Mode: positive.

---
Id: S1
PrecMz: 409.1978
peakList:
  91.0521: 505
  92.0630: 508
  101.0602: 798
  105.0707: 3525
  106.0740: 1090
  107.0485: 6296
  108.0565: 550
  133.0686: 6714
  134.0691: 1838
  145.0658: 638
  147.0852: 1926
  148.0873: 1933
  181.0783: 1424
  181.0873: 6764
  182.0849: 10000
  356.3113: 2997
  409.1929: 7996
Ion formula C23H30NaO5+; adduct and structure open. This ion alone may not settle the call. Elutes at 706 s.

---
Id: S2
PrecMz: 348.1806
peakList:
  77.0406: 569
  79.0562: 426
  91.0548: 1742  # C7H7+
  93.0715: 327
  103.0567: 515
  105.0693: 4739  # C8H9+
  107.0495: 3958  # C7H7O+
  119.0590: 369
  119.0895: 246
  121.0653: 1205  # C8H9O+
  128.0602: 290
  129.0703: 291
  131.0518: 684
  133.0651: 10000  # C9H9O+
  135.0818: 333
  145.0649: 750  # C10H9O+
  145.0744: 238
  147.0803: 885  # C10H11O+
  159.0813: 779  # C11H11O+
  163.0744: 2505  # C10H11O2+
  181.0888: 1436
  195.1021: 512  # C11H15O3+
  207.1025: 812  # C12H15O3+
  211.0748: 410
  225.1205: 677
  260.2023: 273
  284.1081: 285
  331.1643: 411
Ion C19H26NO5+, likely [M+NH4]+ of C19H22O5; structure open. Elutes at 707 s.
Ranked candidates for C19H22O5 [M+NH4]+: OCC(O)COc1ccc(Cc2ccc(OCC3CO3)cc2)cc1 0.18; OCC(O)COc1ccccc1Cc1ccccc1OCC1CO1 0.06; OCC(O)COc1ccccc1Cc1ccc(OCC2CO2)cc1 0.05; none of these 0.71

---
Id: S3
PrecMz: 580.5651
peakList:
  60.0473: 105
  81.0733: 174
  95.0869: 115
  256.2636: 1538  # C16H34NO+
  289.2829: 115
  306.3140: 734  # C21H40N+
  320.3344: 181
  324.3289: 1925  # C21H42NO+
  338.3367: 310
  342.3373: 593  # C21H44NO2+
  544.5316: 414
  544.5746: 157
  560.8046: 123
  562.5549: 10000  # C37H72NO2+
  562.5993: 356
  580.5630: 3569  # precursor
Tentatively the lipid Cer 37:1;O2 (C37H73NO3, [M+H]+). Elutes at 707 s.

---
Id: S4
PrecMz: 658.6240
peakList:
  105.0710: 849  # C8H9+
  122.0966: 156
  358.3108: 4731  # C24H40NO+
  359.3134: 284
  375.3365: 1813  # C24H43N2O+
  376.3387: 208
  385.3358: 178
  386.3453: 4365  # C26H44NO+
  402.3514: 135
  403.3675: 2172  # C26H47N2O+
  640.5679: 337
  640.5940: 486
  641.5973: 10000  # C42H77N2O2+
  642.6141: 125
Ion formula probably C42H80N3O2+. Elutes at 708 s.
Ranked candidates for C42H76N2O2 [M+NH4]+: CCCCCCCCCCCCCCCCCC(=O)NCc1cccc(CNC(=O)CCCCCCCCCCCCCCC)c1 (in silico) 0.20; none of these 0.80

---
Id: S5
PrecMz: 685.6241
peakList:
  105.0702: 656  # C8H9+
  117.0706: 110
  122.0982: 109
  131.0839: 185
  145.1009: 106
  355.3004: 424  # C25H39O+
  364.3510: 136
  364.3685: 256
  381.3843: 684  # C24H49N2O+
  384.3269: 3040  # C26H42NO+
  385.3262: 188
  386.3421: 4919  # C26H44NO+
  387.3445: 398
  401.3536: 2098  # C26H45N2O+
  402.3574: 173
  403.3699: 1890  # C26H47N2O+
  404.3708: 129
  431.0833: 229
  641.6027: 169
  645.6118: 402
  645.6451: 319
  649.6490: 203
  667.6129: 10000  # C44H79N2O2+
  668.6152: 1814
  685.6219: 2183  # precursor
Ion C44H81N2O3+, likely [M+H]+ of C44H80N2O3; structure open. Likely class: Fatty Acyls. Elutes at 708 s.
Ranked candidates for C44H80N2O3 [M+H]+: CCCCCCCCCCCCCCCCCC(=O)NCc1cccc(CNC(=O)CCCCCCCCCCC(O)CCCCCC)c1 0.12; CCCCCCCCCCCCCCCCCC(=O)NCc1cccc(CNC(=O)CCCCCCCCCCCCCCCCCO)c1 (in silico) 0.03; none of these 0.85

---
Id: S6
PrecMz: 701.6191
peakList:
  105.0698: 301
  117.0698: 131
  131.0854: 204
  355.2955: 594  # C20H39N2O3+
  358.3094: 144
  367.3001: 337
  384.3260: 4958  # C26H42NO+
  385.3294: 161
  386.3411: 398
  387.3464: 174
  401.3518: 3828  # C26H45N2O+
  402.3544: 100
  642.5945: 419
  665.5971: 10000  # C44H77N2O2+
  666.6022: 625
  667.6230: 114
  683.6075: 2131  # C44H79N2O3+
  685.6082: 103
  701.6208: 3799  # precursor
Tentatively CCCCCCC(O)CCCCCCCCCCC(=O)NCc1cccc(CNC(=O)CCCCCCCCCCC(O)CCCCCC)c1 or a related isomer (C44H80N2O4, [M+H]+). Elutes at 708 s.
Ranked candidates for C44H80N2O4 [M+H]+: CCCCCCC(O)CCCCCCCCCCC(=O)NCc1cccc(CNC(=O)CCCCCCCCCCC(O)CCCCCC)c1 0.55; CCCCCCC(O)CCCCCCCCCCC(=O)NCc1ccc(CNC(=O)CCCCCCCCCCC(O)CCCCCC)cc1 0.05; none of these 0.40

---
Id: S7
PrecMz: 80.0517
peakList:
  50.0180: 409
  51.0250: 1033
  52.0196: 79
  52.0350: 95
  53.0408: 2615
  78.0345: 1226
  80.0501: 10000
Ion formula C5H6N+; adduct and structure open. Elutes at 708 s.

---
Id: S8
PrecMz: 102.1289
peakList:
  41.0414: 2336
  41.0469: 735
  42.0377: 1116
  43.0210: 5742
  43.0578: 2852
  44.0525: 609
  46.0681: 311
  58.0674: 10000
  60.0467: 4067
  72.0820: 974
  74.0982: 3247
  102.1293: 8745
Mass differences fit C2H4 to 74.0982. Low-mass fragments fit 72.0820 C4H10N+. Elutes at 708 s.

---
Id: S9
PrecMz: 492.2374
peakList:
  91.0539: 475  # C7H7+
  105.0716: 2423  # C8H9+
  107.0493: 2737  # C7H7O+
  115.0560: 750  # C9H7+
  119.0494: 782  # C8H7O+
  121.0638: 1292  # C8H9O+
  131.0833: 551
  133.0659: 4109  # C9H9O+
  145.0660: 3508  # C10H9O+
  147.0786: 870
  159.0820: 1685  # C11H11O+
  163.0764: 4736  # C10H11O2+
  171.0801: 886  # C12H11O+
  177.0936: 1143
  189.0907: 2026  # C12H13O2+
  207.1069: 978
  237.0901: 918  # C16H13O2+
  239.1122: 433
  251.1016: 632
  263.1087: 517  # C18H15O2+
  265.1268: 684
  277.1276: 467
  295.1379: 756
  307.1357: 631  # C20H19O3+
  325.1441: 1833  # C20H21O4+
  351.1612: 600  # C22H23O4+
  457.2038: 1025  # C29H29O5+
  492.2413: 10000  # precursor
Ion C29H34NO6+, likely [M+NH4]+ of C29H30O6; structure open. Elutes at 709 s.
Ranked candidates for C29H30O6 [M+NH4]+: c1ccc(OCC2CO2)c(Cc2cccc(Cc3ccccc3OCC3CO3)c2OCC2CO2)c1 0.09; CC(c1ccc(OCC2CO2)cc1)(c1ccc(OCC2CO2)cc1)c1ccc(OCC2CO2)cc1 0.06; c1cc(OCC2CO2)ccc1Cc1ccc(Cc2ccc(OCC3CO3)cc2)c(OCC2CO2)c1 0.04; none of these 0.81

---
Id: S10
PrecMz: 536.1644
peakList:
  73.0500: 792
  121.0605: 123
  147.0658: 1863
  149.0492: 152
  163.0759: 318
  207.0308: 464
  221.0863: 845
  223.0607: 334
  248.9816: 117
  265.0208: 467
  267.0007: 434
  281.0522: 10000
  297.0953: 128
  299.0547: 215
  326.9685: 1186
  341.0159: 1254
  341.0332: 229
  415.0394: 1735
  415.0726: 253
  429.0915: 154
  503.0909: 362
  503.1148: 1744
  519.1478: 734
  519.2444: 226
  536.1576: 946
Likely siloxane background ion. Elutes at 709 s.

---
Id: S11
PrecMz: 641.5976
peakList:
  77.0371: 118
  83.0888: 185
  95.0876: 99
  105.0698: 2410  # C8H9+
  109.1062: 106
  122.0949: 540
  195.0371: 188
  276.2242: 168
  280.2613: 113
  358.3091: 8486  # C24H40NO+
  375.3385: 2169  # C24H43N2O+
  383.3857: 529  # C25H51O2+
  386.3402: 9087  # C26H44NO+
  403.3685: 2642  # C26H47N2O+
  557.2335: 159
  557.2603: 159
  641.5931: 10000  # precursor
Ion C42H77N2O2+, likely [M+H]+ of C42H76N2O2; structure open. Elutes at 710 s.
Ranked candidates for C42H76N2O2 [M+H]+: CCCCCCCCCCCCCCCCCC(=O)NCc1cccc(CNC(=O)CCCCCCCCCCCCCCC)c1 (in silico) 0.21; none of these 0.79

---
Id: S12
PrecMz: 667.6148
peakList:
  100.1132: 440  # C6H14N+
  105.0693: 908  # C8H9+
  131.0858: 313  # C10H11+
  145.1014: 215  # C11H13+
  355.3000: 784  # C25H39O+
  355.3651: 403
  356.3687: 359
  356.3843: 202
  366.3582: 228
  366.3773: 205  # C24H48NO+
  367.3711: 638  # C23H47N2O+
  382.3823: 256
  383.3727: 349
  383.3965: 882
  384.3284: 2690  # C26H42NO+
  384.4008: 1302
  385.3359: 187
  385.4012: 536
  386.3391: 4944  # C26H44NO+
  401.3534: 1378  # C26H45N2O+
  403.3674: 2284  # C26H47N2O+
  622.6248: 3308
  622.6688: 296
  631.6046: 358
  647.6419: 242
  649.6539: 4702
  649.7032: 303
  667.6083: 10000  # precursor
Ion formula probably C44H79N2O2+. This ion alone may not settle the call. Elutes at 710 s.

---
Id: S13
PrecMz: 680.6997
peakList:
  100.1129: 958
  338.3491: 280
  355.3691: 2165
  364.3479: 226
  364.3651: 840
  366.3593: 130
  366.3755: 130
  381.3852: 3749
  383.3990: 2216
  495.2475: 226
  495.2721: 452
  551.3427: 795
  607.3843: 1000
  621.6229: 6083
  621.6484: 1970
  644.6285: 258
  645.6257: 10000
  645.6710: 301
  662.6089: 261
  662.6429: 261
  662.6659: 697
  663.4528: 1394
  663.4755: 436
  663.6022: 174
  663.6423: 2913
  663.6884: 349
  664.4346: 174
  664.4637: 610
Mass differences fit C3H9N to 621.6229. Low-mass fragments fit 100.1129 C6H14N+. Elutes at 712 s.

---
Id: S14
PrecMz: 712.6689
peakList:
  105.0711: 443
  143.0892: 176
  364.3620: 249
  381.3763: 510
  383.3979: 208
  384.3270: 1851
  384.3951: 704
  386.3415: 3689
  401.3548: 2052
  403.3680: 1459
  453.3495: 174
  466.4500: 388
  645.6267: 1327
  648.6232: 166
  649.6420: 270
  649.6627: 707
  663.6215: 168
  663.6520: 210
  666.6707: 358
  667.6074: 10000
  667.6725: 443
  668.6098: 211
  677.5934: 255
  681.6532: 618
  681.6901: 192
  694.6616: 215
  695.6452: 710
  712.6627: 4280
Tentative formulas, best first: C46H86N3O2+ 0.35. Mass differences fit C2H7N to 667.6074. Elutes at 712 s.

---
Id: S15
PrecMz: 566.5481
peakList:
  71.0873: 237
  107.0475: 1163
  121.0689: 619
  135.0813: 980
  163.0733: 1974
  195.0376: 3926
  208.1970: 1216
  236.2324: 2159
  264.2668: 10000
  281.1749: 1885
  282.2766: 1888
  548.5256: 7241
Probably Cer 36:1;O2, C36H71NO3, as [M+H]+. Some main peaks are unassigned, so the spectrum may be mixed. Elutes at 713 s.

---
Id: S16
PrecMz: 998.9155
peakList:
  358.3164: 1555
  372.0973: 102
  375.3156: 231
  375.3401: 1207
  384.3279: 1688  # C26H42NO+
  401.3326: 106
  401.3569: 1009
  639.5862: 10000
  663.5876: 512  # C42H79O5+
  665.6163: 513
  669.5937: 514
  679.5838: 207
  683.6105: 208
  698.6255: 280
  921.8375: 2937  # C61H109O5+
  939.8494: 7700
  939.9128: 1787  # C63H119O4+
  940.8438: 894
  981.8176: 457
  981.8466: 415
  981.8791: 374
  981.9448: 166
  998.9224: 4229  # precursor
Ion formula probably C64H120NO6+. This scan alone may not settle the call. Elutes at 724 s.

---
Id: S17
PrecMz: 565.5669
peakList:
  177.0901: 868
  281.2951: 3694  # C18H37N2+
  282.2787: 8726  # C18H36NO+
  299.3057: 3950  # C18H39N2O+
  309.3132: 1004  # C21H41O+
  309.3286: 2008  # C20H41N2+
  310.3096: 10000  # C20H40NO+
  327.3422: 1624
  396.1969: 325
  565.5673: 1163  # precursor
Likely N-[2-(hexadecanoylamino)ethyl]octadecanamide, CCCCCCCCCCCCCCCCCC(=O)NCCNC(=O)CCCCCCCCCCCCCCC or a close isomer (C36H72N2O2, [M+H]+). Elutes at 728 s.
Ranked candidates for C36H72N2O2 [M+H]+: N-[2-(hexadecanoylamino)ethyl]octadecanamide, CCCCCCCCCCCCCCCCCC(=O)NCCNC(=O)CCCCCCCCCCCCCCC 0.73; none of these 0.27

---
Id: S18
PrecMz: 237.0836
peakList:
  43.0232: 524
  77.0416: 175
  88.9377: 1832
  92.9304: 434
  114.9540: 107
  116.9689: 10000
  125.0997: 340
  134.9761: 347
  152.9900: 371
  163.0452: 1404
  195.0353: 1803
Likely calcium adduct ion: CaC8H21O3S+. Elutes at 730 s.

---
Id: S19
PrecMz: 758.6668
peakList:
  74.0984: 8422
  147.0680: 1272
  207.0333: 2089
  221.0914: 2638
  281.0552: 3785
  282.0479: 1895
  341.0244: 1936
  355.0703: 1520
  384.3265: 4744  # C26H42NO+
  401.3488: 2585
  414.3757: 2297  # C28H48NO+
  415.0525: 1971
  430.0938: 1505
  431.4008: 1340
  667.6208: 10000  # C42H83O5+
  681.5871: 3157  # C45H77O4+
  681.6240: 2527  # C46H81O3+
  685.6260: 5488
  685.6678: 1689
  695.6403: 9142  # C47H83O3+
  695.6643: 4893
  699.5850: 2132
  699.6126: 3413
  705.6208: 2999  # C48H81O3+
  705.6469: 4711  # C45H85O5+
  713.6411: 1292  # C47H85O4+
  713.6577: 1939
  713.6815: 1292
Ion formula probably C48H88NO5+. Elutes at 732 s.

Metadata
Source given for the study: unidentified soil organisms
MS platform: TripleTOF 5600
Run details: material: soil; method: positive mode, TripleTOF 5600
Data set: Nitrogen deposition soil samples
